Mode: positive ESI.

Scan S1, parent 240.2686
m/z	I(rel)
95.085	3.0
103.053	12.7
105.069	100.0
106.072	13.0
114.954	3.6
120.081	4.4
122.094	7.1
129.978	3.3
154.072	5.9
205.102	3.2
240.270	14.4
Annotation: Ranked ion formulas (unconfirmed): C16H34N+, score 0.54. Top candidate: [M+H]+ of C16H33N. RT = 703 s

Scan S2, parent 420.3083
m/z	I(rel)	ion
95.081	2.6
132.998	4.6
133.029	2.4	C8H5O2+
135.119	2.4
143.099	3.7
149.022	23.1	C8H5O3+
161.884	2.7
175.034	3.0
178.051	2.5	C9H8NO3+
194.961	2.9
197.095	2.6	C14H13O+
211.145	4.7	C16H19+
216.031	2.9
220.045	2.8
242.139	2.5	C12H20NO4+
246.977	2.4
252.011	2.3
260.119	2.4
285.055	2.5
307.223	9.4	C19H31O3+
308.229	4.6
335.155	2.2
339.062	2.4
340.178	2.7
342.968	2.5
346.273	2.2	C22H36NO2+ (loss of C3H6O2)
373.058	2.2
420.308	100.0	C25H42NO4+ (precursor)
Annotation: Best ion formula, uncertain: C25H42NO4+. RT = 708 s

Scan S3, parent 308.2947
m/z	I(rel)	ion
95.084	57.0	C7H11+
97.100	21.4	C7H13+
108.071	7.6
109.099	17.0	C8H13+
110.098	7.1
111.116	16.1	C8H15+
124.023	6.0
124.039	6.7
124.118	7.6
125.966	6.7
130.066	11.5
137.132	14.9	C10H17+
138.136	7.1
140.139	6.4
146.058	6.9
156.140	14.7
156.888	7.6
164.872	6.9
174.936	6.7
176.037	7.1
222.938	6.7
244.884	6.2
252.265	7.8	C17H34N+ (loss of C3H4O)
255.870	7.8
266.285	100.0	C18H36N+ (loss of C2H2O)
267.289	16.6
306.226	17.2
308.295	27.6	C20H38NO+ (precursor)
Annotation: Best ion formula, uncertain: C20H38NO+. A better scan would help confirm this. RT = 718 s.
Candidates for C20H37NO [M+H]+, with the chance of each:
- N-[(9Z,12Z)-octadeca-9,12-dienyl]acetamide, CCCCCC=CCC=CCCCCCCCCNC(C)=O, p=32%
- something else, p=68%

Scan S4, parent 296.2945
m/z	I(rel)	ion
95.088	5.2
97.100	21.7	C7H13+
97.967	5.4
100.074	5.1	C5H10NO+
109.099	5.1	C8H13+
111.115	5.9	C8H15+
115.963	16.8
117.959	26.7
118.965	4.2
119.954	8.2
121.951	4.5
125.025	4.8
125.071	4.5
142.999	4.2
144.053	6.2
156.068	4.5
159.991	4.5
165.066	5.9
184.183	4.3
184.889	8.2
194.847	5.1
201.883	5.2
213.942	7.1
235.118	5.2
254.284	100.0	C17H36N+ (loss of C2H2O)
255.287	24.0
294.225	6.5
296.294	16.3	C19H38NO+ (precursor)
Annotation: Best ion formula, uncertain: C19H38NO+. Another ion of the same compound would help confirm this. RT = 746 s

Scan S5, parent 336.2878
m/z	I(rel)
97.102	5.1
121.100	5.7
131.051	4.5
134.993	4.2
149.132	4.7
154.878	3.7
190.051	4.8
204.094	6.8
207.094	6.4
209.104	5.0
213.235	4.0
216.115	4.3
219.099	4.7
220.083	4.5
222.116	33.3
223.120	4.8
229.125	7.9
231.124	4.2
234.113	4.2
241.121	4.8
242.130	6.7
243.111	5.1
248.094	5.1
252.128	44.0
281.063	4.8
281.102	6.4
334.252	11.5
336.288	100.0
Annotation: Composition C19H39NNaO2+; not identified further. Another ion of the same compound would help confirm this. RT = 748 s

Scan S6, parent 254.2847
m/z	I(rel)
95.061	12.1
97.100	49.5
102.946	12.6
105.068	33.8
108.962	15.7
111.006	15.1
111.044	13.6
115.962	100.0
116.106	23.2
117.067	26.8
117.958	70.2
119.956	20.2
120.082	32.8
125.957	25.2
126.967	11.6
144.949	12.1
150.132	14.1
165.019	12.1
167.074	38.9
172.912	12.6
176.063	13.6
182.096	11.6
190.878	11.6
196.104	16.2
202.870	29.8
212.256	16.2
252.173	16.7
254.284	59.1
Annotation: Small ions: 97.100 C7H13+. RT = 749 s

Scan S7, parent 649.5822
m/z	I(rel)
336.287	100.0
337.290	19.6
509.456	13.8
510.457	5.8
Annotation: Best ion formula, uncertain: C38H78N2NaO4+. Another ion of the same compound would help confirm this. RT = 750 s

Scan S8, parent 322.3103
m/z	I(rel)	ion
95.085	6.9	C7H11+
95.096	8.8
96.087	8.5
97.099	9.4	C7H13+
98.057	9.0
98.095	12.7	C6H12N+
109.100	27.2	C8H13+
111.116	5.8	C8H15+
115.062	6.2
121.098	6.0
123.114	9.9	C9H15+
125.131	5.8	C9H17+
164.871	8.5
166.983	6.7
168.174	6.9	C11H22N+
168.980	5.8
184.886	6.9
227.098	6.7
237.154	9.2
243.883	10.4
246.189	8.3
257.190	9.2
280.221	6.7
280.300	100.0	C19H38N+ (loss of C2H2O)
281.303	22.4
282.287	6.9
320.243	6.7
322.311	12.9	C21H40NO+ (precursor)
Annotation: Composition C21H40NO+; not identified further. A better scan would help confirm this. RT = 758 s

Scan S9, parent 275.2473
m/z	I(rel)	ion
95.059	100.0	C5H7N2+
96.066	19.1
97.100	5.9	C7H13+
105.068	7.4	C8H9+
106.064	9.2	C7H8N+
107.059	24.9	C6H7N2+
108.066	13.6
109.074	6.8	C6H9N2+
111.056	4.6
120.080	6.1	C8H10N+
121.075	40.0	C7H9N2+
122.083	20.5
134.097	7.0	C9H12N+
135.091	36.9	C8H11N2+
147.092	5.7	C9H11N2+
149.106	10.1	C9H13N2+
163.122	6.7	C10H15N2+
167.074	11.4
177.139	6.8	C11H17N2+ (loss of C7H14)
180.080	28.9
181.086	11.8
191.155	7.4	C12H19N2+ (loss of C6H12)
205.171	4.5	C13H21N2+ (loss of C5H10)
219.184	10.7	C14H23N2+ (loss of C4H8)
233.203	6.3
248.237	15.5	C17H30N+ (loss of HCN)
249.244	4.3
275.248	77.2	C18H31N2+ (precursor)
Annotation: Best ion formula, uncertain: C18H31N2+. RT = 798 s

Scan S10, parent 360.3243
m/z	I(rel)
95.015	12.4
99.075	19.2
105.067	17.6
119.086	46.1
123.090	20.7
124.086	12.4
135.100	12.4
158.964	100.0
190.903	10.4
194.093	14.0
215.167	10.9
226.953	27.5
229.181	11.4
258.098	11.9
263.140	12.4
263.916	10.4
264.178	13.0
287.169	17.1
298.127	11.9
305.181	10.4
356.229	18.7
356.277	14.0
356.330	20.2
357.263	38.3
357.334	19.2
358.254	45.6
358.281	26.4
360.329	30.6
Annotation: Composition C22H43NNaO+; not identified further. Another ion of the same compound would help confirm this. Some main peaks are unassigned, so the spectrum may be mixed. RT = 874 s

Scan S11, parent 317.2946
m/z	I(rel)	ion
95.059	57.7	C5H7N2+
96.066	2.7
97.100	2.6	C7H13+
107.059	26.4	C6H7N2+
108.068	6.2
111.055	4.5
119.059	5.1	C7H7N2+
121.074	18.2	C7H9N2+
122.081	2.8
135.090	13.5	C8H11N2+
149.106	12.7	C9H13N2+
150.112	2.3
163.124	9.6	C10H15N2+
175.034	4.2
177.140	5.9
184.887	8.7
205.171	5.6	C13H21N2+
219.185	2.4	C14H23N2+ (loss of C7H14)
232.112	2.5
233.202	2.3	C15H25N2+ (loss of C6H12)
247.218	2.9	C16H27N2+ (loss of C5H10)
248.219	2.9
261.232	5.6	C17H29N2+ (loss of C4H8)
275.246	4.2	C18H31N2+ (loss of C3H6)
313.327	2.3
314.190	2.3
314.282	3.7
317.295	100.0	C21H37N2+ (precursor)
Annotation: Best ion formula, uncertain: C21H37N2+. RT = 881 s

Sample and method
Organism or sample type: Photorhabdus or Xenorhabdus
MS platform: impact
Preparation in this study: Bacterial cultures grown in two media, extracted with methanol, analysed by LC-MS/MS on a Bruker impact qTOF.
Extract: methanol
Material: bacterial culture extract
Method: Bruker impact qTOF LC-MS/MS
Project: PhotoXeno Thai screen
